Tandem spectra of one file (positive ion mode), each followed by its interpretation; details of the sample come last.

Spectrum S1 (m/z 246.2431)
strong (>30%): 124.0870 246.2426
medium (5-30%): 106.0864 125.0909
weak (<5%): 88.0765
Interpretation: Composition C14H32NO2+; not identified further. RT = 3.7 min

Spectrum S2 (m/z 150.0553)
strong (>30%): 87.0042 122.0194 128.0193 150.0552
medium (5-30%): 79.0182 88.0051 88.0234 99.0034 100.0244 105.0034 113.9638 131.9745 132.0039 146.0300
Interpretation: Composition C8H8NO2+; not identified further. Possibly formed in the source. Much of the strong signal is not assigned to this ion. RT = 3.1 min

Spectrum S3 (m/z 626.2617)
strong (>30%): 149.0622 177.0579 [C13H7N+•] 181.0890 [C13H11N+•] 209.0847 [C14H11NO+•]
medium (5-30%): 93.0342 [C6H5O+] 121.0669 125.0613 147.0466 150.0649 153.0935 210.0879 369.1371 401.1678 594.4662
Interpretation: Ion formula probably C33H40NO11+. RT = 3.2 min

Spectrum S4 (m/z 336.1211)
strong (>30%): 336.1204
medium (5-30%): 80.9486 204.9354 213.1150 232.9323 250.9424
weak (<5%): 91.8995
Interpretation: Composition C18H19NNaO4+; not identified further. This ion alone may not settle the call. RT = 3.1 min

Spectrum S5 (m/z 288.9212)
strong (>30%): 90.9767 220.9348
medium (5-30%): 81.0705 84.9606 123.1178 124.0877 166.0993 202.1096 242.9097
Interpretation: Reads as inorganic or metal-containing ion. RT = 3.5 min

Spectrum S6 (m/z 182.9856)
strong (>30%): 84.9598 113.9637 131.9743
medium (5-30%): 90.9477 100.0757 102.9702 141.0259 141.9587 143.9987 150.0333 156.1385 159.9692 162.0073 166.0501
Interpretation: Reads as inorganic or metal-containing ion. RT = 3.3 min

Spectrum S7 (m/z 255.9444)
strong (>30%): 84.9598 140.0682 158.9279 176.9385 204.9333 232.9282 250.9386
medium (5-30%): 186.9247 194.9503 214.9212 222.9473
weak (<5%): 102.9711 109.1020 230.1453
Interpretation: Reads as inorganic or metal-containing ion. RT = 3.4 min

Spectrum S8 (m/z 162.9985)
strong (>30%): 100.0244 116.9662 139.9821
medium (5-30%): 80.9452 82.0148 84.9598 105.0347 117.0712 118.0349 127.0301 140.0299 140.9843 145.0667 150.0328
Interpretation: Reads as inorganic or metal-containing ion. This scan alone may not settle the call. RT = 3.6 min

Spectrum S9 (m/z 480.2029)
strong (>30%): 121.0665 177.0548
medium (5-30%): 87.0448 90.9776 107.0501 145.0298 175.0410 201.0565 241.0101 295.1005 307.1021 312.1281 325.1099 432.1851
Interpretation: Small ions: 107.0501 C7H7O+, 87.0448 C4H7O2+. No confident formula. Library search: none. RT = 3.1 min

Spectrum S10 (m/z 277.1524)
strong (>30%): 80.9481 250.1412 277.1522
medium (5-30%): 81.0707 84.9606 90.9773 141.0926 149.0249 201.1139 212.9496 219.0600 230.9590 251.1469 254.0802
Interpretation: Neutral losses: HCN to 250.1412. Small ions: 81.0707 C6H9+. No confident formula. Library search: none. RT = 3.6 min

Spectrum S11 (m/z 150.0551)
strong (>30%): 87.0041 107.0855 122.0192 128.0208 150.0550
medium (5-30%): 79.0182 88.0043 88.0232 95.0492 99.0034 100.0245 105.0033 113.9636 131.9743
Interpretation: Composition C8H8NO2+; not identified further. Possibly formed in the source. Much of the strong signal is not assigned to this ion. RT = 3.7 min

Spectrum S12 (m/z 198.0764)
strong (>30%): 128.9507 140.0706 [C7H10NO2+ (C2H2O2 lost)]
medium (5-30%): 88.9685 100.0757 [C5H10NO+ (C4H2O3 lost)] 122.0601 [C7H8NO+ (C2H4O3 lost)] 123.0440 [C7H7O2+ (C2H5NO2 lost)] 125.0027 135.9455 141.0742 146.9613 153.9564 158.0030 158.9615 198.0761 [C9H12NO4+ precursor]
Interpretation: Ion formula probably C9H12NO4+. This spectrum alone may not be enough to confirm it. RT = 3.6 min.
Structure candidates for C9H11NO4 [M+H]+, most likely first: 2-hydroxy-N-(2-hydroxy-4-methoxyphenyl)acetamide, COc1ccc(NC(=O)CO)c(O)c1 0.12; something else 0.88

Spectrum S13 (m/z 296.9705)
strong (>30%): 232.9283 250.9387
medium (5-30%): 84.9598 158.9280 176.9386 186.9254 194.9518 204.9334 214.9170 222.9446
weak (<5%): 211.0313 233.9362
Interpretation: Reads as inorganic or metal-containing ion. RT = 3.2 min

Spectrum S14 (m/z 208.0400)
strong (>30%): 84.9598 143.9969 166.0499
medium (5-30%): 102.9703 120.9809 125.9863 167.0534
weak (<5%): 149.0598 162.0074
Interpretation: Probably not a sample metabolite as such: calcium adduct ion, CaC7H10N3O2+. This scan alone may not settle the call. RT = 3.3 min

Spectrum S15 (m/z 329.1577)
strong (>30%): 185.0422 [C6H10NaO5+] 329.1571 [C14H26NaO7+ precursor]
medium (5-30%): 207.1275
weak (<5%): 123.1182 165.1151 167.1065 [C10H15O2+] 186.0483 202.1097
Interpretation: C14H26NaO7+; most likely C14H26O7 as [M+Na]+. No structure assigned. RT = 3.1 min

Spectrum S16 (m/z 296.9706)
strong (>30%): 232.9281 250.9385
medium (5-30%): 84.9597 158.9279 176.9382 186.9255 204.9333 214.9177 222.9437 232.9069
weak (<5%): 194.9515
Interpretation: Reads as inorganic or metal-containing ion. RT = 3.6 min

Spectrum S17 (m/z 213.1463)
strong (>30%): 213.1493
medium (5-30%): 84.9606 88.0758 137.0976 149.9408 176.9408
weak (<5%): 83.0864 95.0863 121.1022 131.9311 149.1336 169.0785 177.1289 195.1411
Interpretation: No confident formula. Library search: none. RT = 3.4 min

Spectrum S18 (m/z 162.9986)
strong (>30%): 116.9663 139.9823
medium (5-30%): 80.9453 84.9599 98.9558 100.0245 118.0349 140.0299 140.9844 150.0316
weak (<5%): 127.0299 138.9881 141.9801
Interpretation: Reads as inorganic or metal-containing ion. RT = 3.2 min

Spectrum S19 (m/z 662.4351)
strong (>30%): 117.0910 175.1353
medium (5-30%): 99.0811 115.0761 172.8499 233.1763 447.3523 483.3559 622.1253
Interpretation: Small ions: 115.0761 C6H11O2+, 99.0811 C6H11O+. No confident formula. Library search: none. RT = 3.3 min

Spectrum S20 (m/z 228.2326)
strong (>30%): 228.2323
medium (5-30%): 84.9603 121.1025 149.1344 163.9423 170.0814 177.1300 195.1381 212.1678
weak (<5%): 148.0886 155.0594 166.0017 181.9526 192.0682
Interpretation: Ion formula probably C14H30NO+. This scan alone may not settle the call. RT = 3.4 min

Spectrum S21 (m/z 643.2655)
strong (>30%): 121.0648 [C8H9O+] 133.0283 [C8H5O2+] 175.0415 177.0546 [C10H9O3+] 201.0549 [C12H9O3+] 325.1067 [C19H17O5+] 462.1905 [C27H28NO6+]
medium (5-30%): 149.0613 164.0725 165.0562 178.0597 312.1273 [C11H22NO9+] 448.3537 463.2019 [C30H27N2O3+]
Interpretation: Tentatively Cannabisin E, COc1cc(C(O)C(Oc2ccc(C=CC(=O)NCCc3ccc(O)cc3)cc2OC)C(=O)NCCc2ccc(O)cc2)ccc1O (C36H38N2O9, [M+H]+). RT = 3.5 min.
Structure candidates for C36H38N2O9 [M+H]+, most likely first: Cannabisin E, COc1cc(C(O)C(Oc2ccc(C=CC(=O)NCCc3ccc(O)cc3)cc2OC)C(=O)NCCc2ccc(O)cc2)ccc1O 0.60; COc1cc(C=CC(=O)NCCc2ccc(O)cc2)cc(OC(C(=O)NCCc2ccc(O)cc2)C(O)c2ccc(O)c(OC)c2)c1 0.11; something else 0.29

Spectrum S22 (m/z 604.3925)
strong (>30%): 117.0913 [C6H13O2+] 175.1330 [C9H19O3+]
medium (5-30%): 89.0604 [C4H9O2+] 118.0955 233.1781 [C15H23NO+•] 251.1886 425.3193 447.3531
weak (<5%): 115.0764 [C6H11O2+] 252.9508 291.2215 367.2763 399.0488 426.3141
Interpretation: C27H58NO13+; most likely C27H54O13 as [M+NH4]+. No structure assigned. RT = 3.1 min.
Structure candidates for C27H54O13 [M+NH4]+, most likely first: CC(O)COC(C)COC(C)COC(C)COC(C)COC(C)COC(C)COC1OC(CO)C(O)C(O)C1O (in silico) 0.14; CC(CO)OCC(C)OCC(C)OCC(C)OCC(C)OCC(C)OCC(C)OC1OC(CO)C(O)C(O)C1O (in silico) 0.04; something else 0.82

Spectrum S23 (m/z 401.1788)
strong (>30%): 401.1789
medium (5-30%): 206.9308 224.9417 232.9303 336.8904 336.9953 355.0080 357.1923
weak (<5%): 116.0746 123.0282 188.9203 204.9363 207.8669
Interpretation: Composition C17H30NaO9+; not identified further. This ion alone may not settle the call. RT = 3.6 min

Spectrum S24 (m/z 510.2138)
strong (>30%): 177.0549 [C10H9O3+ feruloyl acylium] 201.0548 [C12H9O3+]
medium (5-30%): 121.0648 [C8H9O+ from *CCc1ccc(O)cc1] 137.0617 145.0286 [C9H5O2+] 178.0602 192.0687 312.1221 [C18H18NO4+ from *Oc1ccc(C=CC(=O)NCCc2ccc(O)cc2)cc1OC] 325.1133 355.1241 462.1981
weak (<5%): 147.0457 175.0410 202.0607
Interpretation: [M+H]+ of C28H31NO8, probably Erythro-canabisine H, COc1cc(C(O)C(CO)Oc2ccc(C=CC(=O)NCCc3ccc(O)cc3)cc2OC)ccc1O. Class: Lignan glycosides. RT = 3.1 min.
Structure candidates for C28H31NO8 [M+H]+, most likely first: Erythro-canabisine H, COc1cc(C(O)C(CO)Oc2ccc(C=CC(=O)NCCc3ccc(O)cc3)cc2OC)ccc1O 0.75; something else 0.25

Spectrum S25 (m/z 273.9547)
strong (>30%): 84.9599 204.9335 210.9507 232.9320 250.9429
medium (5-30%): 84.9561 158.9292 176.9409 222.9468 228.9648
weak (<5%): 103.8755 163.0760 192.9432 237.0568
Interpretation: Reads as inorganic or metal-containing ion. RT = 3.4 min

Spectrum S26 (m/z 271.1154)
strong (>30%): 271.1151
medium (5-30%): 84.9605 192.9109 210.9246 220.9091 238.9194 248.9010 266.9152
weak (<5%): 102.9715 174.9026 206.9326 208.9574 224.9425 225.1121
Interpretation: Reads as inorganic or metal-containing ion. RT = 3.3 min

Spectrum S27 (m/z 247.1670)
strong (>30%): 124.0870 [C6H10N3+]
medium (5-30%): 125.0907
weak (<5%): 84.9606
Interpretation: Ion formula probably C12H19N6+. This scan alone may not settle the call. RT = 3.7 min

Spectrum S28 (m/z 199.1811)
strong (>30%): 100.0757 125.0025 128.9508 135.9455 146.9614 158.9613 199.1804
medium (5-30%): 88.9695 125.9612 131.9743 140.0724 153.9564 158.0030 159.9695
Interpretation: Ion formula probably C11H23N2O+. This spectrum alone may not be enough to confirm it. Much of the strong signal is not assigned to this ion. RT = 3.4 min

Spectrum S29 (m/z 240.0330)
strong (>30%): 194.0271 [C9H8NO2S+ (CH2O2 lost)]
medium (5-30%): 103.0764 195.0305 222.0222 [C10H8NO3S+ (H2O lost)] 240.0329 [C10H10NO4S+ precursor]
weak (<5%): 179.0052
Interpretation: C10H10NO4S+; most likely C10H9NO4S as [M+H]+. No structure assigned. RT = 3.5 min

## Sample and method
Organism: Zea mays
MS platform: Q-Exactive
Study design: Corn tissue was incubated with Bacillus subtilis and compared with untreated control corn. Plant tissues were dissected and extracted with methanol for untargeted LC-MS/MS profiling, with samples arranged in multi-well plates.
Preparation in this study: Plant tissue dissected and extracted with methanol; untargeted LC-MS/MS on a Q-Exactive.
Run details: treatment: untreated control; material: corn plant tissue; extract: methanol
Project: Corn-Bacillus Interaction V
